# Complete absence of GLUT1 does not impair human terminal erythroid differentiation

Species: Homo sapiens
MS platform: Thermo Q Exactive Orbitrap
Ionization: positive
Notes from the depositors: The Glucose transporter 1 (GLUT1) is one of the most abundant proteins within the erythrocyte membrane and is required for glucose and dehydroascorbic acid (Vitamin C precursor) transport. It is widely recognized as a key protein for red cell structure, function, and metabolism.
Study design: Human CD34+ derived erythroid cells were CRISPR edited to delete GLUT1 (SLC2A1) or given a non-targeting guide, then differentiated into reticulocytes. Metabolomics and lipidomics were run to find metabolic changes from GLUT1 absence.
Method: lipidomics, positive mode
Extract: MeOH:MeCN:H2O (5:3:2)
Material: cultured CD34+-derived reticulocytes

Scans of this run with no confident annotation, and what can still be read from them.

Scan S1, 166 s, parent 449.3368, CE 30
abundant (20-100%): 59.0613 [C2H7N2+] | low abundance (0-5%): 92.1053
Call: Best ion formula, uncertain: C26H45N2O4+. A better scan would help confirm this. Confidence 0.70.

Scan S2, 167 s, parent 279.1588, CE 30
abundant (20-100%): 149.0233 [C8H5O3+] | less abundant (5-20%): 98.9758	116.9863	57.0706 [C4H9+]	177.0437	92.1012	176.9831	71.0863 [C5H11+] | low abundance (0-5%): 167.0352	134.9971	158.9719	168.2084
Call: [M+H]+ of C16H22O4; best candidate, uncertain: MEHP, CCCCC(CC)COC(=O)c1ccccc1C(=O)O. Confidence 0.55.
Structure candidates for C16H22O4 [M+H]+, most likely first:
MEHP, CCCCC(CC)COC(=O)c1ccccc1C(=O)O 0.55
Dibutyl phthalate, CCCCOC(=O)c1ccccc1C(=O)OCCCC 0.08
Octyl hydrogen phthalate, CCCCCCCCOC(=O)c1ccccc1C(=O)O 0.06
Diisobutyl phthalate, CC(C)COC(=O)c1ccccc1C(=O)OCC(C)C 0.04
other 0.27

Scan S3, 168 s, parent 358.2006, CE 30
abundant (20-100%): 191.1063 [C12H15O2+ (piece *C(C)(C)c1ccc(OCC2CO2)cc1)]	92.1044 | less abundant (5-20%): 161.0962 [C11H13O+]	358.2010 [precursor]	135.0805 [C9H11O+]	337.9680 | low abundance (0-5%): 275.1638	83.9718	74.0605	98.0577
Call: [M+NH4]+ of C21H24O4, probably Bisphenol A diglycidyl ether, CC(C)(c1ccc(OCC2CO2)cc1)c1ccc(OCC2CO2)cc1. Likely class: Benzene and substituted derivatives. Confidence 0.87.
Structure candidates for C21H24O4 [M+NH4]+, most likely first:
Bisphenol A diglycidyl ether, CC(C)(c1ccc(OCC2CO2)cc1)c1ccc(OCC2CO2)cc1 0.87
other 0.13

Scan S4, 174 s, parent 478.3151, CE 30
abundant (20-100%): 209.1172 [C12H17O3+]	135.0802 [C9H11O+]	251.1641 [C15H23O3+] | less abundant (5-20%): 88.1127 | low abundance (0-5%): 451.6690	232.7927	324.7759	75.0449	59.0612
Call: Tentatively CC(C)OCC(O)COc1ccc(C(C)(C)c2ccc(OCC(O)COC(C)C)cc2)cc1 or a related isomer (C27H40O6, [M+NH4]+). Confidence 0.51.
Structure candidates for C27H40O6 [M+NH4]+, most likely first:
CC(C)OCC(O)COc1ccc(C(C)(C)c2ccc(OCC(O)COC(C)C)cc2)cc1 0.41
other 0.59

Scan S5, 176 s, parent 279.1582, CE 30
abundant (20-100%): 149.0233 [C8H5O3+]	98.9756 | less abundant (5-20%): 92.1040	57.0707 [C4H9+]	116.9861	176.9831	177.0435	158.9720 | low abundance (0-5%): 134.9964	92.0988	112.8643	167.0340	77.9854
Call: [M+H]+ of C16H22O4; best candidate, uncertain: MEHP, CCCCC(CC)COC(=O)c1ccccc1C(=O)O. Confidence 0.55.
Structure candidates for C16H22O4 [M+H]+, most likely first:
MEHP, CCCCC(CC)COC(=O)c1ccccc1C(=O)O 0.55
Dibutyl phthalate, CCCCOC(=O)c1ccccc1C(=O)OCCCC 0.08
Octyl hydrogen phthalate, CCCCCCCCOC(=O)c1ccccc1C(=O)O 0.06
Diisobutyl phthalate, CC(C)COC(=O)c1ccccc1C(=O)OCC(C)C 0.04
other 0.27

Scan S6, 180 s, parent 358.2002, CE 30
abundant (20-100%): 191.1066 [C12H15O2+ (piece *C(C)(C)c1ccc(OCC2CO2)cc1)] | less abundant (5-20%): 161.0963 [C11H13O+]	92.1058	135.0805 [C9H11O+]	118.8344	70.0588 | low abundance (0-5%): 51.0163
Call: [M+NH4]+ of C21H24O4, probably Bisphenol A diglycidyl ether, CC(C)(c1ccc(OCC2CO2)cc1)c1ccc(OCC2CO2)cc1. Confidence 0.88.
Structure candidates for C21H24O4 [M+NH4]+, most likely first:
Bisphenol A diglycidyl ether, CC(C)(c1ccc(OCC2CO2)cc1)c1ccc(OCC2CO2)cc1 0.88
other 0.12

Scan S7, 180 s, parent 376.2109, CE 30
abundant (20-100%): 191.1065 [C12H15O2+ (piece *C(C)(C)c1ccc(OCC2CO2)cc1)]	209.1174 [C12H17O3+ (piece *C(C)(C)c1ccc(OCC(O)CO)cc1)]	135.0804 [C9H11O+] | less abundant (5-20%): 161.0961 [C11H13O+]	170.9602	326.0632	268.8017	92.1024
Call: [M+NH4]+ of C21H26O5, probably Bisphenol A (2,3-dihydroxypropyl) glycidyl ether, CC(C)(c1ccc(OCC(O)CO)cc1)c1ccc(OCC2CO2)cc1. Confidence 0.88.
Structure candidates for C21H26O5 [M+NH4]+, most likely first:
Bisphenol A (2,3-dihydroxypropyl) glycidyl ether, CC(C)(c1ccc(OCC(O)CO)cc1)c1ccc(OCC2CO2)cc1 0.88
other 0.12

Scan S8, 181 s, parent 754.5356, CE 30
abundant (20-100%): 92.1025	327.2897 [C20H39O3+]	613.5151 | less abundant (5-20%): 93.0704 [C7H9+]	71.0861 [C5H11+]	95.8959	83.0863 [C6H11+]	81.0705 [C6H9+]	189.0849	95.0861 [C7H11+]	203.1803 [C15H23+]	132.0287 [C4H6NO4+]	95.8598	89.9174
Call: Ion formula C42H77NO8P+; adduct and structure open. A better scan would help confirm this. Confidence 0.98.

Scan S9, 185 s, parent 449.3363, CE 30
abundant (20-100%): 59.0612 [C2H7N2+] | less abundant (5-20%): 92.1009 | low abundance (0-5%): 92.1063	247.8647	95.0904	151.8649
Call: Best ion formula, uncertain: C26H45N2O4+. A better scan would help confirm this. Confidence 0.70.

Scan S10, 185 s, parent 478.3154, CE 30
abundant (20-100%): 209.1172 [C12H17O3+]	135.0805 [C9H11O+]	251.1643 [C15H23O3+]	88.1126 | less abundant (5-20%): 92.1031	75.0447 [C3H7O2+] | low abundance (0-5%): 59.0612
Call: Best ion formula, uncertain: C27H44NO6+. Confidence 0.81.

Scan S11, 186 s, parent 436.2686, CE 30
abundant (20-100%): 209.1171 [C12H17O3+]	135.0804 [C9H11O+] | less abundant (5-20%): 92.1028 | low abundance (0-5%): 117.0547 [C5H9O3+]	318.3712	381.4362	168.0729	87.0433
Call: [M+NH4]+ of C24H34O6, probably CC(C)OCC(O)COc1ccc(C(C)(C)c2ccc(OCC(O)CO)cc2)cc1. Likely class: Benzene and substituted derivatives. Confidence 0.78.
Structure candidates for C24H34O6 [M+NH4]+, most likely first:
CC(C)OCC(O)COc1ccc(C(C)(C)c2ccc(OCC(O)CO)cc2)cc1 0.78
other 0.22

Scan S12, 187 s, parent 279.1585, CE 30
abundant (20-100%): 149.0233 [C8H5O3+]	98.9757 | less abundant (5-20%): 116.9859	176.9828	177.0431	57.0708 [C4H9+]	134.9966	158.9722	71.0863 [C5H11+] | low abundance (0-5%): 167.0336 [C8H7O4+]	153.9671	135.9570	106.0771	134.9660	92.1033
Call: [M+H]+ of C16H22O4; best candidate, uncertain: MEHP, CCCCC(CC)COC(=O)c1ccccc1C(=O)O. Confidence 0.55.
Structure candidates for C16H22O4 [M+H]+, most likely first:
MEHP, CCCCC(CC)COC(=O)c1ccccc1C(=O)O 0.55
Dibutyl phthalate, CCCCOC(=O)c1ccccc1C(=O)OCCCC 0.08
Octyl hydrogen phthalate, CCCCCCCCOC(=O)c1ccccc1C(=O)O 0.06
Diisobutyl phthalate, CC(C)COC(=O)c1ccccc1C(=O)OCC(C)C 0.04
other 0.27

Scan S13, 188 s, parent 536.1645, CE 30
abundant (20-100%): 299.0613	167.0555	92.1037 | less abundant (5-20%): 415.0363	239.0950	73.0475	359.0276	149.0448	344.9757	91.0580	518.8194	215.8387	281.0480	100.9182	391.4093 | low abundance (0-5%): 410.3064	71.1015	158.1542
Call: Reads as siloxane background ion. Confidence 0.95.

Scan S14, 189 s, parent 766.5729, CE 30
abundant (20-100%): 102.1281 [C6H16N+]	389.3039	104.1074 [C5H14NO+]	92.1022	184.0730 [C5H15NO4P+]	103.1314	95.0859 [C7H11+] | less abundant (5-20%): 67.0550 [C5H7+]	81.0706 [C6H9+]	93.0705 [C7H9+]	378.2764 [C19H41NO4P+]	69.0706 [C5H9+]	625.5136	91.0546 [C7H7+]	79.0546 [C6H7+]	280.3005 [C19H38N+]	339.2876	121.1007 [C9H13+]	57.0705 [C4H9+]	276.8919	335.9765
Call: Best ion formula, uncertain: C44H81NO7P+. Confidence 0.65.

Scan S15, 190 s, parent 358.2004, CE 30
abundant (20-100%): 191.1066 [C12H15O2+ (piece *C(C)(C)c1ccc(OCC2CO2)cc1)]	135.0802 [C9H11O+] | less abundant (5-20%): 161.0961 [C11H13O+]	358.2003 [precursor]	92.1004	92.1062 | low abundance (0-5%): 74.0607	173.0960	307.7660	207.1703	208.8323
Call: [M+NH4]+ of C21H24O4, probably Bisphenol A diglycidyl ether, CC(C)(c1ccc(OCC2CO2)cc1)c1ccc(OCC2CO2)cc1. Confidence 0.88.
Structure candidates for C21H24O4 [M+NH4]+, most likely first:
Bisphenol A diglycidyl ether, CC(C)(c1ccc(OCC2CO2)cc1)c1ccc(OCC2CO2)cc1 0.88
other 0.12
